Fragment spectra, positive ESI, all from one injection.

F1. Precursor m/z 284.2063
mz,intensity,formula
89.060,51,C4H9O2+
97.029,1,
133.086,50,C6H13O3+
151.097,5,C6H15O4+
168.066,1,
177.112,8,
195.123,3,
239.149,100,C10H23O6+ (C2H7N lost)
266.137,2,
284.207,3,precursor
-> Tentatively 3,6,9,12,15-Pentaoxaheptadecan-1-ol, CCOCCOCCOCCOCCOCCO (C12H26O6, [M+NH4]+). Likely class: Organooxygen compounds. tR 59 s.
Ranked candidates for C12H26O6 [M+NH4]+: 3,6,9,12,15-Pentaoxaheptadecan-1-ol, CCOCCOCCOCCOCCOCCO, p=0.55 | other, p=0.45

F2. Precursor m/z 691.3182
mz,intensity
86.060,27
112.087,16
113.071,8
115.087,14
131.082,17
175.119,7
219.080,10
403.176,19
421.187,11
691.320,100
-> Fragments with one fitting formula: 131.082 C5H11N2O2+, 115.087 C5H11N2O+, 113.071 C5H9N2O+, 86.060 C4H8NO+. tR 60 s.

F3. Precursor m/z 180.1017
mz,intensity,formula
91.054,4,
105.070,2,
107.049,10,C7H7O+ (C3H7NO lost)
115.054,1,
117.070,8,C9H9+ (CH5NO2 lost)
121.076,10,
134.096,100,C9H12N+ (CH2O2 lost)
135.080,5,C9H11O+ (CH3NO lost)
138.103,1,
180.102,5,precursor
-> Tentatively N-Methylphenylalanine, CNC(Cc1ccccc1)C(=O)O or a related isomer (C10H13NO2, [M+H]+). Likely class: Carboxylic acids and derivatives. tR 61 s.
Ranked candidates for C10H13NO2 [M+H]+: N-Methylphenylalanine, CNC(Cc1ccccc1)C(=O)O, p=0.30 | other, p=0.70

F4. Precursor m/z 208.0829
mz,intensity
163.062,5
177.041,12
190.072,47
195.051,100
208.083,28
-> Ion C8H10N5O2+, likely [M+H]+ of C8H9N5O2; structure open. Much of the strong signal is not assigned to this ion. tR 65 s.

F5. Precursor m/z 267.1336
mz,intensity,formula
84.045,4,
101.071,3,
120.081,62,C8H10N+
166.086,100,C9H12NO2+
176.107,2,
177.102,2,
203.118,3,
221.129,18,C12H17N2O2+ (CH2O2 lost)
249.124,10,C13H17N2O3+ (H2O lost)
267.134,33,precursor
-> Likely H-Thr-Phe-OH, CC(O)C(N)C(=O)NC(Cc1ccccc1)C(=O)O or a close isomer (C13H18N2O4, [M+H]+). Likely class: Carboxylic acids and derivatives. tR 65 s.
Ranked candidates for C13H18N2O4 [M+H]+: H-Thr-Phe-OH, CC(O)C(N)C(=O)NC(Cc1ccccc1)C(=O)O, p=0.86 | other, p=0.14

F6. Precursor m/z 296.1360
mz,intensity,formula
81.034,3,
97.052,3,
115.063,3,
164.093,100,C7H10N5+
183.059,3,
214.123,2,
232.133,11,
250.144,3,
278.138,6,
296.136,24,precursor
-> Ion C12H18N5O4+, likely [M+H]+ of C12H17N5O4; structure open. tR 65 s.
Ranked candidates for C12H17N5O4 [M+H]+: N6,N6-Dimethyladenosine, CN(C)c1ncnc2c1ncn2C1OC(CO)C(O)C1O, p=0.16 | other, p=0.84

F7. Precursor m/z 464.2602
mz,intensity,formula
84.081,46,C5H10N+
126.091,62,C7H12NO+
164.107,13,C10H14NO+
210.113,30,C11H16NO3+
240.123,11,C12H18NO4+
241.154,13,C12H21N2O3+
334.212,20,C18H28N3O3+
380.218,100,C19H30N3O5+ (CH8O4 lost)
392.218,12,C20H30N3O5+ (H8O4 lost)
410.229,58,C20H32N3O6+ (3 H2O lost)
-> Ion C20H38N3O9+, likely [M+H]+ of C20H37N3O9; structure open. tR 66 s.

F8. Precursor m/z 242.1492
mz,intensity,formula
84.045,26,C4H6NO+
86.097,51,C5H12N+
121.065,3,
129.066,35,C5H9N2O2+
141.066,2,
169.134,4,C9H17N2O+ (C2H3NO2 lost)
197.128,100,C10H17N2O2+ (CH3NO lost)
225.124,75,C11H17N2O3+ (NH3 lost)
225.160,2,
242.151,4,precursor
-> Tentatively CC(C)CC1NC(=O)C(CCC(N)=O)NC1=O or a related isomer (C11H19N3O3, [M+H]+). Likely class: Carboxylic acids and derivatives. tR 67 s.
Ranked candidates for C11H19N3O3 [M+H]+: CC(C)CC1NC(=O)C(CCC(N)=O)NC1=O, p=0.64 | 3-(5-butan-2-yl-3,6-dioxopiperazin-2-yl)propanamide, CCC(C)C1NC(=O)C(CCC(N)=O)NC1=O (in silico), p=0.03 | other, p=0.33

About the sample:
Species: Amycolatopsis
Mass spectrometer: Q-Exactive
Study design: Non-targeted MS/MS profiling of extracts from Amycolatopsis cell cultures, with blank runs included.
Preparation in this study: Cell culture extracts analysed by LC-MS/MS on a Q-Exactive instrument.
Method: Q-Exactive LC-MS/MS
Material: cell culture extract
Data set: Amycolatopsis Extracts
